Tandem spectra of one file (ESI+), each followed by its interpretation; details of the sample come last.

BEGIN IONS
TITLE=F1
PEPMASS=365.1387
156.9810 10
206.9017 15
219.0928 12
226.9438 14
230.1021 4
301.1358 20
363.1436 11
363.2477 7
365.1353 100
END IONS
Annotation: Tentative composition C20H22NaO5+. Another ion of the same compound would help confirm this. Observed at 9.9 min.

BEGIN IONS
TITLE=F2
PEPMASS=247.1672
124.0345 4
124.0871 100 C6H10N3+
125.0894 12
145.9923 5
164.9884 9
165.1113 4
186.0102 4
188.0021 4
189.1131 8 C10H13N4+
206.1395 7 C10H16N5+
245.0432 4
247.1664 81 precursor
END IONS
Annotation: Composition C12H19N6+; not identified further. This scan alone may not settle the call. Observed at 9.9 min.

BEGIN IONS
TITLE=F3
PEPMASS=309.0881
196.9913 5
203.0306 7
204.0216 10
205.0022 4
206.0202 7
208.0321 5
210.8780 4
211.0150 5
220.0181 5
227.0377 4 C13H8ClN2+
228.0199 5
229.0249 10
242.9206 6
245.2374 4
251.0396 5
262.8759 4
265.2552 5
268.0626 100 C15H11ClN3+
269.0651 7
270.0588 10
296.0753 8
309.0893 35 precursor
END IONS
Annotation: Tentative composition C17H14ClN4+. This scan alone may not settle the call. Observed at 9.9 min.

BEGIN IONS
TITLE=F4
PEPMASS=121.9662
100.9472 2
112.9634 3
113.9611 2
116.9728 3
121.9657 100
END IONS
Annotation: Reads as inorganic or metal-containing ion. This scan alone may not settle the call. Observed at 10.0 min.

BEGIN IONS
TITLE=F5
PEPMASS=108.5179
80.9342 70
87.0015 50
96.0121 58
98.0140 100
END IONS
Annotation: Reads as inorganic or metal-containing ion. This scan alone may not settle the call. Observed at 10.0 min.

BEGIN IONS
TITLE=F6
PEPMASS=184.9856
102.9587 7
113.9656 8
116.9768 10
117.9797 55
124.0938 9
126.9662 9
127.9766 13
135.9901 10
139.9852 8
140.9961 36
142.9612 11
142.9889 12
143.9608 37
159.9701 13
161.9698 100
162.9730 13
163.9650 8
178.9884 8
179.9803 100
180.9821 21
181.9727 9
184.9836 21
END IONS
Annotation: Reads as inorganic or metal-containing ion. Observed at 10.0 min.

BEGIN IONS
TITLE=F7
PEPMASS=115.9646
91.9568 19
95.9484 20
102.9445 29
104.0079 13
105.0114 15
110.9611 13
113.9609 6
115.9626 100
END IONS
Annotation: Reads as inorganic or metal-containing ion. This scan alone may not settle the call. Observed at 10.0 min.

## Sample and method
Species: Homo sapiens
Acquired on: maXis
Preparation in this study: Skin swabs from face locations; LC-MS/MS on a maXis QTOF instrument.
Material: facial skin swab
Treatment: Colgate facial cleanser
Time: day 14, 88 hours after use
Data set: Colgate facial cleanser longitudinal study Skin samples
Keywords: Facial cleanser, skin, temporal
Accession: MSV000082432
